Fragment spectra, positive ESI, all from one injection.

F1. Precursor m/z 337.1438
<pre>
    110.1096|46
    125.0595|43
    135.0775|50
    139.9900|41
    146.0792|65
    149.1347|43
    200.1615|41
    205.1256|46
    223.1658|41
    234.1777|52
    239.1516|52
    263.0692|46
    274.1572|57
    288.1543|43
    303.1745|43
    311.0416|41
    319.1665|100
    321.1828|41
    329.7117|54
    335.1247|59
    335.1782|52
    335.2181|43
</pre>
Best ion formula, uncertain: C19H22NaO4+. Another ion of the same compound would help confirm this. Retention 3.6 min.

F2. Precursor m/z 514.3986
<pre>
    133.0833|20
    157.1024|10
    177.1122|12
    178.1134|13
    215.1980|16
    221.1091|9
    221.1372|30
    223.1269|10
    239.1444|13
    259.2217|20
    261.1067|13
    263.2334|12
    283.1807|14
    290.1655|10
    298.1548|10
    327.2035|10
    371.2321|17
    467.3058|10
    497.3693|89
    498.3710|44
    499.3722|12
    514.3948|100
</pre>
Best ion formula, uncertain: C25H56NO9+. This scan alone may not settle the call. Retention 5.6 min.

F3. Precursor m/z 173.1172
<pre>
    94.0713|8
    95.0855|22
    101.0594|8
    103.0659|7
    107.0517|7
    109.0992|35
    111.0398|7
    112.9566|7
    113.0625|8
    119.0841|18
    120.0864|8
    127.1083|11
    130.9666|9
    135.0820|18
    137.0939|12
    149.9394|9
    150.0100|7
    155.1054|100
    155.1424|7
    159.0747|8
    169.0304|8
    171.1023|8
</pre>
Ion C9H17O3+, likely [M+H]+ of C9H16O3; structure open. Confidence 0.83. Retention 3.7 min.
Peak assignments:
  95.0855 = C7H11+ (C2H6O3 lost)
  101.0594 = C5H9O2+ (C4H8O lost)
  109.0992 = C8H13+ (CH2O2 + H2O lost)
  119.0841 = C9H11+ (3 H2O lost)
  137.0939 = C9H13O+ (2 H2O lost)
  155.1054 = C9H15O2+ (H2O lost)

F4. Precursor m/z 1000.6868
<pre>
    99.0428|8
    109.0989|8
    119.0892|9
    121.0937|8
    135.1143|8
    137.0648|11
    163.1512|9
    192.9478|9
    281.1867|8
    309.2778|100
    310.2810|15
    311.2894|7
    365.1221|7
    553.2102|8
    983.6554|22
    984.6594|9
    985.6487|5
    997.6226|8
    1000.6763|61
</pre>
Best ion formula, uncertain: C52H100NNaO13P+. Another ion of the same compound would help confirm this. Confidence 0.57. Retention 7.5 min.
Peak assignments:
  192.9478 = C2H3NaO7P+
  311.2894 = C20H39O2+
  983.6554 = C52H97NaO13P+ (NH3 lost)
  1000.6763 = C52H100NNaO13P+ (precursor)

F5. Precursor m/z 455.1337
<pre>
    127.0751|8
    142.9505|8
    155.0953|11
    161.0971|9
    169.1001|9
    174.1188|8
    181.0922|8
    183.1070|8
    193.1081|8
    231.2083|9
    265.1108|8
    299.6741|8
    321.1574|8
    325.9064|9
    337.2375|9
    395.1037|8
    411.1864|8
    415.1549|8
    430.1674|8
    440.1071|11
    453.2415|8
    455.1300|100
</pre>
Best ion formula, uncertain: C22H24NaO9+. Another ion of the same compound would help confirm this. Retention 4.8 min.

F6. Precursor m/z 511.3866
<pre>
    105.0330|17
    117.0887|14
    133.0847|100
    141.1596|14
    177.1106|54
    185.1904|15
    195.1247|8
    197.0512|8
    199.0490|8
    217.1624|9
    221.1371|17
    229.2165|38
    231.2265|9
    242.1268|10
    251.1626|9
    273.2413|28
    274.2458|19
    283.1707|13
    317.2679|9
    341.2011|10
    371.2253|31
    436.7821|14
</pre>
Best ion formula, uncertain: C26H55O9+. Confidence 0.65. Retention 5.9 min.
Candidates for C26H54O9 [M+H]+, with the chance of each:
  0.38 CCCCCCCCCCOCCOCCOCCOCCOCCOCCOCCOCCO
  0.07 CCCCCCCCCCC(O)COCCOCCOCCOCCOCCOCCOCCO
  0.03 CC(C)CCCCCCCOCCOCCOCCOCCOCCOCCOCCOCCO
  0.52 none of these
Peak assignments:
  105.0330 = C7H5O+
  117.0887 = C6H13O2+
  133.0847 = C6H13O3+
  177.1106 = C8H17O4+
  185.1904 = C12H25O+
  221.1371 = C10H21O5+
  229.2165 = C14H29O2+
  251.1626 = C15H23O3+
  273.2413 = C16H33O3+
  283.1707 = C12H27O7+
  317.2679 = C18H37O4+
  371.2253 = C16H35O9+

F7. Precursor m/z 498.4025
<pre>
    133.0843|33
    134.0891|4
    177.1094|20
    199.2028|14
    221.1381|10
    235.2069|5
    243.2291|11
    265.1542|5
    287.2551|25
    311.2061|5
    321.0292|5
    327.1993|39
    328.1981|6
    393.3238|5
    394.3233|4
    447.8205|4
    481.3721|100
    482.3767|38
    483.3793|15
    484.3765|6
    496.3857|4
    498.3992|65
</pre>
Ion C25H56NO8+, likely [M+NH4]+ of C25H52O8; structure open. Confidence 0.86. Retention 6.3 min.
Candidates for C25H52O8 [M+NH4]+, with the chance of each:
  0.50 CCCCCCCCCCCOCCOCCOCCOCCOCCOCCOCCO
  0.50 none of these
Peak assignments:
  133.0843 = C6H13O3+
  177.1094 = C8H17O4+
  199.2028 = C13H27O+
  221.1381 = C10H21O5+
  235.2069 = C16H27O+
  243.2291 = C15H31O2+
  311.2061 = C14H31O7+
  327.1993 = C14H31O8+
  328.1981 = C13H30NO8+
  481.3721 = C25H53O8+ (NH3 lost)
  498.3992 = C25H56NO8+ (precursor)

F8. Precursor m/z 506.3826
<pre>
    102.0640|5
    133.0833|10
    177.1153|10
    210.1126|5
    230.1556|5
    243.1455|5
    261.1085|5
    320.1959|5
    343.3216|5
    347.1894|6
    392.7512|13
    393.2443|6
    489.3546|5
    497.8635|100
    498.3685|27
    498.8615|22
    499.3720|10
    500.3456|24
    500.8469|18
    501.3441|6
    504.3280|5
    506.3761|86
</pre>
Best ion formula, uncertain: C28H53NNaO5+. Another ion of the same compound would help confirm this. Much of the strong signal is not assigned to this ion. Retention 7.4 min.

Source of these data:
Source: Homo sapiens
Instrument: maXis
Preparation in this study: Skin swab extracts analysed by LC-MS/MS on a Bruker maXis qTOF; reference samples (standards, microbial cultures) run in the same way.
Sample: material: skin swab
Title: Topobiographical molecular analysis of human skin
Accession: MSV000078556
